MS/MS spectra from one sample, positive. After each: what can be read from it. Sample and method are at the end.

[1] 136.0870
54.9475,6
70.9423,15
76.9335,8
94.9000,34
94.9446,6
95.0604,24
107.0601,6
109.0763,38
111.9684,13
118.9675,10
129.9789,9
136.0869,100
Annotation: Ion formula C7H10N3+; adduct and structure open. RT = 11.9 min

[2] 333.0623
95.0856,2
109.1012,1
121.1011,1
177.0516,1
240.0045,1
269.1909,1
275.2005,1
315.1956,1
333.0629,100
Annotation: [M+Na]+ of C12H14N4O4S, probably Sulfadimethoxine, COc1cc(NS(=O)(=O)c2ccc(N)cc2)nc(OC)n1. Another ion of the same compound would help confirm this. RT = 3.6 min.
Fragment ions: 95.0856 = C7H11+ | 109.1012 = C8H13+ | 121.1011 = C9H13+ | 177.0516 = C8H10NaO3+ | 240.0045 = C6H7N3NaO4S+ | 333.0629 = precursor

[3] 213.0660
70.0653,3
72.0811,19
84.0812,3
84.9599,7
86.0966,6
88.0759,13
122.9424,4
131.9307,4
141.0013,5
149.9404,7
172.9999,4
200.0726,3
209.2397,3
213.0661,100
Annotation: Small ions: 72.0811 C4H10N+. RT = 2.1 min

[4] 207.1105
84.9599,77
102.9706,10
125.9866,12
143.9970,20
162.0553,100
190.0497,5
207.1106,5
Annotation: Best ion formula, uncertain: C9H16N2NaO2+. Another ion of the same compound would help confirm this. Some main peaks are unassigned, so the spectrum may be mixed. RT = 1.8 min

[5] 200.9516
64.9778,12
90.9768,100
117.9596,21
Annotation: Reads as inorganic or metal-containing ion. RT = 9.0 min

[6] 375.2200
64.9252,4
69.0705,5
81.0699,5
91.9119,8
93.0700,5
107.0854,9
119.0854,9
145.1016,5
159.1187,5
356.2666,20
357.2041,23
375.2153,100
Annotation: Small ions: 145.1016 C11H13+, 119.0854 C9H11+, 107.0854 C8H11+, 93.0700 C7H9+, 81.0699 C6H9+, 69.0705 C5H9+. RT = 4.1 min

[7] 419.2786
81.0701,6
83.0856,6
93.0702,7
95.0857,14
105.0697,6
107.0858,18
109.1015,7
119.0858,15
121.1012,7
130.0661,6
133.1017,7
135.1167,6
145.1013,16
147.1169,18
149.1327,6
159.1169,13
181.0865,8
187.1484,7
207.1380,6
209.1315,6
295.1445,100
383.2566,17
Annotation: Best ion formula, uncertain: C25H39O5+. RT = 3.9 min

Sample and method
Sample origin: Rattus norvegicus
Acquired on: Q Exactive
Study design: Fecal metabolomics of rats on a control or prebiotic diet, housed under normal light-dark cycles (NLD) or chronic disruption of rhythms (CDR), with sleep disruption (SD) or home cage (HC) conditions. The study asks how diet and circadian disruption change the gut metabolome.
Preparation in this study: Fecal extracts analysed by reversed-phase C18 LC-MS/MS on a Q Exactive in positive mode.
Setting: chronic disruption of rhythms
Material: feces
Treatment: control diet
Project: ONR Primary - Rat - fecal
